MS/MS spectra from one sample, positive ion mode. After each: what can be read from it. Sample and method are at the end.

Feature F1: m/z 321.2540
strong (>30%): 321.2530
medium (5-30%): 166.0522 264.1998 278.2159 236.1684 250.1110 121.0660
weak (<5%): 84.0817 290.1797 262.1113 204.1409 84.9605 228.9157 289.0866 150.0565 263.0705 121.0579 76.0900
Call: Ion formula C19H33N2O2+; adduct and structure open. A better scan would help confirm this. Retention time: 2.8 min.

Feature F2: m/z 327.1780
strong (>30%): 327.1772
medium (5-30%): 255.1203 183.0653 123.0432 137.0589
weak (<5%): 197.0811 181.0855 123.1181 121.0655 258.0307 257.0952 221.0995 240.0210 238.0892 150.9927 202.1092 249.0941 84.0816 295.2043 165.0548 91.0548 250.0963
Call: By mass alone: 121.0655 C8H9O+, 91.0548 C7H7+, 84.0816 C5H10N+. Retention time: 2.7 min.

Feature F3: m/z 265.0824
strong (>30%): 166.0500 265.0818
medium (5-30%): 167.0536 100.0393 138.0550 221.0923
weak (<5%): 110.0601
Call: Likely formula C12H12N2O5 ([M+H]+, ion C12H13N2O5+). (p = 0.84). Retention time: 2.8 min.
Assigned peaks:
- 265.0818 C12H13N2O5+ precursor
- 221.0923 C11H13N2O3+
- 166.0500 C8H8NO3+
- 138.0550 C7H8NO2+
- 100.0393 C4H6NO2+

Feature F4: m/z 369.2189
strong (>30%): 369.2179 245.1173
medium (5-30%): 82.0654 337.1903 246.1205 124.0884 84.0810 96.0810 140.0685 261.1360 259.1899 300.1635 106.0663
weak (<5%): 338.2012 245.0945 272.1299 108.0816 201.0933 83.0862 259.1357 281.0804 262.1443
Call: By mass alone: 96.0810 C6H10N+, 84.0810 C5H10N+, 82.0654 C5H8N+. Formula candidates: C22H29N2O3+ 0.08. Retention time: 2.9 min.

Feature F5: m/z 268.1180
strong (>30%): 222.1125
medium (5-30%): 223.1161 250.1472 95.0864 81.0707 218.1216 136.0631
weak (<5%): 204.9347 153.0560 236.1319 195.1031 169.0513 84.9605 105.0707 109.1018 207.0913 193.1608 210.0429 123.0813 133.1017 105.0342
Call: Mass differences fit CH2O2 to 222.1125. Formula candidates: C13H18NO5+ 0.92. If right, neutral C13H17NO5, [M+H]+. Under C13H18NO5+: fragment formulas: 222.1125 C12H16NO3+, 95.0864 C7H11+, 81.0707 C6H9+. Retention time: 3.0 min.

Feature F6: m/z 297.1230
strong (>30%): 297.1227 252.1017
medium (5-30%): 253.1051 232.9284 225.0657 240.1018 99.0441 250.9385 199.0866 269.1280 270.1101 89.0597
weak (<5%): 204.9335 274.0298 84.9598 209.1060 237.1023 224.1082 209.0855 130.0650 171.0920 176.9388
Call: Likely metal adduct ion. (p = 0.56). Retention time: 2.6 min.

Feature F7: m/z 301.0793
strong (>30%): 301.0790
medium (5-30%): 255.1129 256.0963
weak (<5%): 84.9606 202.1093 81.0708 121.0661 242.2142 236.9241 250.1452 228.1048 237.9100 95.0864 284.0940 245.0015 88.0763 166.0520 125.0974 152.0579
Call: Ion formula C13H14N2NaO5+; adduct and structure open. Another ion of the same compound would help confirm this. Retention time: 2.8 min.

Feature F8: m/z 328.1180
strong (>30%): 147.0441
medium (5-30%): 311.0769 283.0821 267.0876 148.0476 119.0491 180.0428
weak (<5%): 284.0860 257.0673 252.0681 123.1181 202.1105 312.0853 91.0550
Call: Tentatively N-Coumaroyltyrosine, O=C(C=Cc1ccc(O)cc1)NC(Cc1ccc(O)cc1)C(=O)O or a related isomer (C18H17NO5, [M+H]+). (p = 0.54). Retention time: 2.7 min.
Structure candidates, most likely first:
- 0.20 N-Coumaroyltyrosine, O=C(C=Cc1ccc(O)cc1)NC(Cc1ccc(O)cc1)C(=O)O as [M+H]+
- 0.08 O=C(O)C=Cc1ccc(OC(=O)C=Cc2ccc(O)cc2)cc1 as [M+NH4]+
- 0.03 COC(=Cc1ccc(O)c(O)c1)NC(=O)C=Cc1ccc(O)cc1 as [M+H]+
- 0.69 not listed
Assigned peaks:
- 267.0876 C16H13NO3+•
- 147.0441 C9H7O2+
- 119.0491 C8H7O+

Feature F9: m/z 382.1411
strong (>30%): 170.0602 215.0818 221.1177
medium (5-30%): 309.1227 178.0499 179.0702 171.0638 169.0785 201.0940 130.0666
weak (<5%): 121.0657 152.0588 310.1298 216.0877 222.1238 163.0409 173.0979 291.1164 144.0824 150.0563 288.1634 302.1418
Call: Likely formula C20H19N3O5 ([M+H]+, ion C20H20N3O5+). (p = 0.72). Retention time: 3.0 min.
Assigned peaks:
- 309.1227 C18H17N2O3+
- 215.0818 C12H11N2O2+
- 179.0702 C10H11O3+
- 178.0499 C9H8NO3+
- 170.0602 C11H8NO+
- 121.0657 C8H9O+

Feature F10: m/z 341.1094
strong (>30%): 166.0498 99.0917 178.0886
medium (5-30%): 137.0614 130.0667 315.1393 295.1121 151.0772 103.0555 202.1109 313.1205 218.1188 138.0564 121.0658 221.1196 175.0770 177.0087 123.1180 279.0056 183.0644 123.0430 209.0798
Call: By mass alone: 99.0917 C5H11N2+. Retention time: 2.6 min.

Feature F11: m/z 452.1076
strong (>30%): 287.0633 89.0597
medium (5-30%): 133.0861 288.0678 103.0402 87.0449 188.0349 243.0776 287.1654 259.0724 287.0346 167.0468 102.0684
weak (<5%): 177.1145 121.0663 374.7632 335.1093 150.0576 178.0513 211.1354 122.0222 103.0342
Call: By mass alone: 133.0861 C6H13O3+, 89.0597 C4H9O2+, 87.0449 C4H7O2+. Possible markers: 133.0861 (polyethylene glycol unit), 89.0597 (polyethylene glycol unit). Retention time: 2.8 min.

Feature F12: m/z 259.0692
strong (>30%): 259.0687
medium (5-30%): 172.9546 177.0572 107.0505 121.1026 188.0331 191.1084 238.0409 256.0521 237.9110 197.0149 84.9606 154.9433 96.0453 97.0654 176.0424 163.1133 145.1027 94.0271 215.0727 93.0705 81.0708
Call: Ion formula probably C11H12N2NaO4+. Another ion of the same compound would help confirm this. Retention time: 2.8 min.

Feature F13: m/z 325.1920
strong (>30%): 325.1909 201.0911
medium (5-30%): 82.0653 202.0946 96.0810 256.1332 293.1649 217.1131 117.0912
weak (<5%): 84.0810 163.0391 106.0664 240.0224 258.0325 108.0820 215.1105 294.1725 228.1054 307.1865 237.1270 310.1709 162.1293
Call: Mass differences fit CH4O to 293.1649. By mass alone: 117.0912 C6H13O2+, 96.0810 C6H10N+, 84.0810 C5H10N+, 82.0653 C5H8N+. Formula candidates: C20H25N2O2+ 0.30. Retention time: 2.8 min.

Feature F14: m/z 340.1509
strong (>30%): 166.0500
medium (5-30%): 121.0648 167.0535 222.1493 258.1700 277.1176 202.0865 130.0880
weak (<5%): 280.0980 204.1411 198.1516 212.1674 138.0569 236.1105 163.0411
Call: Ion formula probably C15H22N3O6+. (p = 0.65). Retention time: 2.7 min.
Assigned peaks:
- 277.1176 C14H17N2O4+
- 222.1493 C13H20NO2+
- 202.0865 C12H12NO2+
- 166.0500 C8H8NO3+
- 121.0648 C8H9O+

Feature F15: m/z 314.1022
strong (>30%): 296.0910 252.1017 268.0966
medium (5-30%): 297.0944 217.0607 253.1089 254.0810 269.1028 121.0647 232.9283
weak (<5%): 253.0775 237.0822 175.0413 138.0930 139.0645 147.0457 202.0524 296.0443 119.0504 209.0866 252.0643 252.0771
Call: Likely formula C17H15NO5 ([M+H]+, ion C17H16NO5+). (p = 0.88). Retention time: 2.7 min.
Assigned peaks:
- 296.0910 C17H14NO4+
- 268.0966 C16H14NO3+
- 254.0810 C15H12NO3+
- 253.1089 C16H15NO2+•
- 252.1017 C16H14NO2+
- 121.0647 C8H9O+

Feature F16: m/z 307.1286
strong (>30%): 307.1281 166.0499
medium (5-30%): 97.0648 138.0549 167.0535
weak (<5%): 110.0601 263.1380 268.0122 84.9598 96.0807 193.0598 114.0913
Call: Formula candidates: C15H19N2O5+ 0.68. If right, neutral C15H18N2O5, [M+H]+. Under C15H19N2O5+: assigned ions: 263.1380 C14H19N2O3+, 166.0499 C8H8NO3+, 138.0549 C7H8NO2+, 110.0601 C6H8NO+, 97.0648 C6H9O+. Retention time: 2.6 min.

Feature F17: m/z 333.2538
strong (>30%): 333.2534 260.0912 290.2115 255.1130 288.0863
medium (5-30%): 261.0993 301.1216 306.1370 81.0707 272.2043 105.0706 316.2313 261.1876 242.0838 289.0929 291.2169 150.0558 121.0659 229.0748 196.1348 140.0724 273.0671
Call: By mass alone: 105.0706 C8H9+, 81.0707 C6H9+. Retention time: 2.9 min.

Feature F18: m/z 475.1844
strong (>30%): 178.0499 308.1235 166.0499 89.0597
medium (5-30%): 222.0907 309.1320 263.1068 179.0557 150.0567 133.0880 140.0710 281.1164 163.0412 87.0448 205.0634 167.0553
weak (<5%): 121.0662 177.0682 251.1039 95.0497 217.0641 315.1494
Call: By mass alone: 140.0710 C7H10NO2+, 89.0597 C4H9O2+, 87.0448 C4H7O2+. Possible markers: 89.0597 (polyethylene glycol unit). Retention time: 2.6 min.

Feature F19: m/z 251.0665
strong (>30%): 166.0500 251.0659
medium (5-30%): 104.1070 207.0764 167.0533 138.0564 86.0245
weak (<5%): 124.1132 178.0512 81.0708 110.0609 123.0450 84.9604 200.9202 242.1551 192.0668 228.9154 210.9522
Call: Mass differences fit CO2 to 207.0764. Formula candidates: C11H11N2O5+ 0.51. If right, neutral C11H10N2O5, [M+H]+. Under C11H11N2O5+: fragment formulas: 207.0764 C10H11N2O3+, 166.0500 C8H8NO3+, 86.0245 C3H4NO2+. Retention time: 2.7 min.

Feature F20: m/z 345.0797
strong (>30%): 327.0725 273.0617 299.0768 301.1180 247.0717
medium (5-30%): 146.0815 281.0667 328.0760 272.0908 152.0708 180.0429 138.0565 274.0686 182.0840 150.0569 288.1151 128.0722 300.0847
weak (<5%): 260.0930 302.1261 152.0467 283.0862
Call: By mass alone: 152.0708 C8H10NO2+. Retention time: 2.7 min.

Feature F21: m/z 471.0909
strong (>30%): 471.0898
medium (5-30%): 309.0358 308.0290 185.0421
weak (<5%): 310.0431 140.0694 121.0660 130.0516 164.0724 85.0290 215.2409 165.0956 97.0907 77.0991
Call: [M+Na]+ of C21H20O11; probably Kaempferol-3-O-glucoside, O=c1c(OC2OC(CO)C(O)C(O)C2O)c(-c2ccc(O)cc2)oc2cc(O)cc(O)c12 or a near isomer. (p = 0.81). Retention time: 2.7 min.
Structure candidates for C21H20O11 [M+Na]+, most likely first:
- 0.81 Kaempferol-3-O-glucoside, O=c1c(OC2OC(CO)C(O)C(O)C2O)c(-c2ccc(O)cc2)oc2cc(O)cc(O)c12
- 0.04 kaempferol 3-O-glucofuranoside, O=c1c(OC2OC(C(O)CO)C(O)C2O)c(-c2ccc(O)cc2)oc2cc(O)cc(O)c12
- 0.15 not listed
Assigned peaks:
- 471.0898 C21H20NaO11+ precursor
- 309.0358 C15H10NaO6+
- 308.0290 C15H9NaO6+•
- 185.0421 C6H10NaO5+
- 85.0290 C4H5O2+

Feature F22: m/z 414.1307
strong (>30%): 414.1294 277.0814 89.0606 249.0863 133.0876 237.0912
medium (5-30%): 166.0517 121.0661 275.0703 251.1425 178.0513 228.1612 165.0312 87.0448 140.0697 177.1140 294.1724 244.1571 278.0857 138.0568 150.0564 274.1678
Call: By mass alone: 89.0606 C4H9O2+, 87.0448 C4H7O2+. Possible markers: 89.0606 (polyethylene glycol unit). Retention time: 2.9 min.

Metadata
Source: Zea mays
MS platform: Q-Exactive
Preparation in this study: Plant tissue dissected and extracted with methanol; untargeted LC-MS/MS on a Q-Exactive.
Material: corn plant tissue
Treatment: untreated control
Extract: methanol
Data set: Corn-Bacillus Interaction V
Tags: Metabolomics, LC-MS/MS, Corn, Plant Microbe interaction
